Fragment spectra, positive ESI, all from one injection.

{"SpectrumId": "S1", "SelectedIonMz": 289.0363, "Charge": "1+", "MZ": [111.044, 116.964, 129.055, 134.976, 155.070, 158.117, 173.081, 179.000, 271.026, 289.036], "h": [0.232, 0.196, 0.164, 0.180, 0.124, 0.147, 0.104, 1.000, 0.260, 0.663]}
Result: Likely metal adduct ion. Estimated probability 0.61. Elutes at 115 s.

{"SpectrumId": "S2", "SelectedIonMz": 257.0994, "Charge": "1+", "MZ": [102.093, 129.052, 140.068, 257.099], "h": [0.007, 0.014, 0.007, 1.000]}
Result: Composition C10H18NaO6+; not identified further. Another ion of the same compound would help confirm this. Elutes at 116 s.

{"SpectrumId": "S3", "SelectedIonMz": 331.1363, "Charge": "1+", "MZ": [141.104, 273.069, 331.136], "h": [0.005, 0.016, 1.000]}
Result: Composition C13H24NaO8+; not identified further. Another ion of the same compound would help confirm this. Elutes at 116 s.

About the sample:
Source: Homo sapiens
Acquired on: Q Exactive
Preparation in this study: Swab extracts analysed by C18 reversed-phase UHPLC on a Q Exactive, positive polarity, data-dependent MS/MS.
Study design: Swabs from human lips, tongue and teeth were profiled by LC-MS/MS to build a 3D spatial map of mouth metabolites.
Method: C18 RP-UHPLC, Q Exactive, positive mode
Material: mouth swab
Dataset: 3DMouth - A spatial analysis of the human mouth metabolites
